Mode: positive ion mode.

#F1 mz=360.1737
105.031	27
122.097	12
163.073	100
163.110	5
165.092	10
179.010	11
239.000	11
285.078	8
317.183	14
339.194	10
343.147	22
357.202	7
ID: Tentative formulas, best first: C15H26N3O7+ 0.22; C13H27N3NaO7+ 0.21. Neutral losses: NH3 to 343.147. Low-mass fragments fit 122.097 C8H12N+. Retention time: 1.0 min.

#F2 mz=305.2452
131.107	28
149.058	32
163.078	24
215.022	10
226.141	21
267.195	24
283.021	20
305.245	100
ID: Tentative composition C18H34NaO2+. Another ion of the same compound would help confirm this. Retention time: 2.2 min.

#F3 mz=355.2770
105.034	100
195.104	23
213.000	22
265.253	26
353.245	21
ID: Tentative formulas, best first: C23H35N2O+ 0.09. Retention time: 3.9 min.

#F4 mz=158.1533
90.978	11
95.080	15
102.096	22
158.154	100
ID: Tentative composition C9H20NO+. This scan alone may not settle the call. Retention time: 9.1 min.

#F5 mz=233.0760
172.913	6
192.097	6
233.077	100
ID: Tentative composition C11H14NaO4+. Another ion of the same compound would help confirm this. Retention time: 9.8 min.

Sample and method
Mass spectrometer: maXis
Sample metadata: run type: blank; method: reverse phase C18, positive ESI, maXis II
Project: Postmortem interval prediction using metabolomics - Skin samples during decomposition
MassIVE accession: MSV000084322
